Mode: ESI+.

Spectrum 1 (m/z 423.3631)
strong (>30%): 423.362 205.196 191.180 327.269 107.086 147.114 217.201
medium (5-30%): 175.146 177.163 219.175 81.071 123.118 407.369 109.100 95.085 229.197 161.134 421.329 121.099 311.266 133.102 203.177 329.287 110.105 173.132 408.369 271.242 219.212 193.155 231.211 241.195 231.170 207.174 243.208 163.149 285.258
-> Tentative composition C30H47O+. tR 8.1 min.

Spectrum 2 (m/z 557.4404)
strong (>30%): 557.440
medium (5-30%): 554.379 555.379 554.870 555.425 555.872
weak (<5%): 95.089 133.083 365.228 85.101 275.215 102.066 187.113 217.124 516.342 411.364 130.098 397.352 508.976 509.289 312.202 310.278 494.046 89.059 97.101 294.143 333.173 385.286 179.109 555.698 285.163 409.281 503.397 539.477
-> Fragments with one fitting formula: 102.066 C3H8N3O+, 97.101 C7H13+, 85.101 C6H13+. tR 8.1 min.

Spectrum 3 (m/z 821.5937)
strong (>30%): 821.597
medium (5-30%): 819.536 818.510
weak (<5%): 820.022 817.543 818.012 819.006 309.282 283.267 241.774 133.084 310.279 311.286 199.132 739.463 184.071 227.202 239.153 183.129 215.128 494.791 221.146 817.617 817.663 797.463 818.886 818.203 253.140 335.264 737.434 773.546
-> Tentative composition C42H86NaO13+. This ion alone may not settle the call. tR 8.2 min.

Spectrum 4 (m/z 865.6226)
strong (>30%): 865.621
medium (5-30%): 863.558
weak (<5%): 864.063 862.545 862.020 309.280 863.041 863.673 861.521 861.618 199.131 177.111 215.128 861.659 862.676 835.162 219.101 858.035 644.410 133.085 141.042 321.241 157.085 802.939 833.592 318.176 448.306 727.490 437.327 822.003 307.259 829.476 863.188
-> Tentative composition C44H90NaO14+. This ion alone may not settle the call. tR 8.1 min.

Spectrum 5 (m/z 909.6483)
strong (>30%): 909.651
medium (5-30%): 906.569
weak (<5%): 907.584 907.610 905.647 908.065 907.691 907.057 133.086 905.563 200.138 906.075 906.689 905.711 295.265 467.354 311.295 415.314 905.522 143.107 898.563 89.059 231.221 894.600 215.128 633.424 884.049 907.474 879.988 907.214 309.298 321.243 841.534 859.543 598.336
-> Tentative composition C46H94NaO15+. This ion alone may not settle the call. tR 8.1 min.

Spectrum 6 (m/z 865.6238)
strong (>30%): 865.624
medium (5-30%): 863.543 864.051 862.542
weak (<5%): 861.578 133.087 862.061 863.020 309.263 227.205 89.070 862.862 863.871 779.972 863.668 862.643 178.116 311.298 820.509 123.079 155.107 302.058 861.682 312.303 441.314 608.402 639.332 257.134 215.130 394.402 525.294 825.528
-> Tentative composition C44H90NaO14+. This ion alone may not settle the call. tR 8.1 min.

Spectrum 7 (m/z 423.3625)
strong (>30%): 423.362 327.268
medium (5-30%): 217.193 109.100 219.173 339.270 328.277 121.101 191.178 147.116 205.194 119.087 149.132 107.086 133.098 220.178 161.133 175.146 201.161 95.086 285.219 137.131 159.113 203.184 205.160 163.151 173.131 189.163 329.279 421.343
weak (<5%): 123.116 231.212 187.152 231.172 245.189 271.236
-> Ion C30H47O+, likely [M+H]+ of C30H46O; structure open. tR 8.1 min.
Peak assignments: 95.086: C7H11+ | 107.086: C8H11+ | 109.100: C8H13+ | 121.101: C9H13+ | 123.116: C9H15+ | 147.116: C11H15+ | 149.132: C11H17+ | 161.133: C12H17+ | 173.131: C13H17+ | 189.163: C14H21+ | 219.173: C15H23O+ | 245.189: C17H25O+ | 327.268: C23H35O+ (C7H12 lost) | 328.277: C23H36O+• | 423.362: C30H47O+ (precursor)

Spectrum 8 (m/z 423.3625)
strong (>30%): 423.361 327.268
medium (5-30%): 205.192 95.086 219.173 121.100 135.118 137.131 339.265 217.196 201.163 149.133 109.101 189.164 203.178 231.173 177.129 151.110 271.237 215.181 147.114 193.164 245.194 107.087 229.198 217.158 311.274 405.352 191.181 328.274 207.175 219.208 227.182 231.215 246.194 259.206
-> The ion is C30H47O+. A better scan would help confirm this. tR 8.1 min.
